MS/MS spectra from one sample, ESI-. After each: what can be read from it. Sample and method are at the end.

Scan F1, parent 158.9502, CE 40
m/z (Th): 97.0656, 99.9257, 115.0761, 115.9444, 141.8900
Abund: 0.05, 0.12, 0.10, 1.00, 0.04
Reads as inorganic or metal-containing ion. The spectrum may be mixed. RT = 4.9 min

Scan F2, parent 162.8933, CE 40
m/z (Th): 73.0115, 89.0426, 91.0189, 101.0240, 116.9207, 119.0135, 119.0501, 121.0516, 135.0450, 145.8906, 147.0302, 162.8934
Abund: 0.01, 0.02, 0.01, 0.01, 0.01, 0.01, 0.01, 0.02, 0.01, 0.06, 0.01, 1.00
Unknown. RT = 4.9 min

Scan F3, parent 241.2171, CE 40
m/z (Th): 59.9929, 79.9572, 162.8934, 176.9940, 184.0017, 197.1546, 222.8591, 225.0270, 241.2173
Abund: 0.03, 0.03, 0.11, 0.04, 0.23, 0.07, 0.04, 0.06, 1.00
Likely formula C15H30O2 ([M-H]-, ion C15H29O2-). RT = 4.9 min

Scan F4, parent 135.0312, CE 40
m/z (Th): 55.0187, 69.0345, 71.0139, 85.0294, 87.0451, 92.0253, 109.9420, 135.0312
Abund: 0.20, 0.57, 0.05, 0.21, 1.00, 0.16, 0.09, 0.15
Composition C5H3N4O-; not identified further. A better scan would help confirm this. The spectrum may be mixed. RT = 4.9 min

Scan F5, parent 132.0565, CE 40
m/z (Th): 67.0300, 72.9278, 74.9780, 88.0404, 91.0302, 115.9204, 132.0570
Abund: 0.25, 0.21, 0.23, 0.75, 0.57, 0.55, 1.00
Likely formula C7H7N3 ([M-H]-, ion C7H6N3-). RT = 4.9 min

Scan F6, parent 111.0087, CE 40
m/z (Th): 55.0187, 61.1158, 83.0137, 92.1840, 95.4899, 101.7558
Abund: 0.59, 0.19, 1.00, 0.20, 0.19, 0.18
ion: C3H3O- (loss of C2O2), -, C4H3O2- (loss of CO), -, -, -
Likely formula C5H4O3 ([M-H]-, ion C5H3O3-). The spectrum may be mixed. RT = 4.9 min.
Possible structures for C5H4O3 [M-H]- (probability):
  3-hydroxy-2H-pyran-2-one, O=c1occcc1O 0.13
  2-hydroxyfuran-3-carbaldehyde, O=Cc1ccoc1O 0.06
  5-hydroxyfuran-2-carbaldehyde, O=Cc1ccc(O)o1 0.06
  3-hydroxyfuran-2-carbaldehyde, O=Cc1occc1O 0.04
  5-hydroxycyclopent-3-ene-1,2-dione, O=C1C=CC(O)C1=O (in silico) 0.04
  other 0.67

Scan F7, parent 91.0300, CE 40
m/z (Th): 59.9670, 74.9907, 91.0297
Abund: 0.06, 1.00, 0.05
Best ion formula, uncertain: C5H3N2-. This ion alone may not settle the call. Much of the strong signal is not assigned to this ion. The spectrum may be mixed. RT = 4.9 min

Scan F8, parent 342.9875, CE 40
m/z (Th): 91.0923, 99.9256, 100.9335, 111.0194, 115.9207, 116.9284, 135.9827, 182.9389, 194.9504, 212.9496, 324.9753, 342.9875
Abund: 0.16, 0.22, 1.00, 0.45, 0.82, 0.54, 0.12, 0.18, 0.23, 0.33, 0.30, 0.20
Reads as inorganic or metal-containing ion. RT = 4.9 min

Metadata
MS platform: Thermo Q Exactive HF-X Orbitrap
Method: data-dependent MS/MS, negative mode
Run type: pooled QC
This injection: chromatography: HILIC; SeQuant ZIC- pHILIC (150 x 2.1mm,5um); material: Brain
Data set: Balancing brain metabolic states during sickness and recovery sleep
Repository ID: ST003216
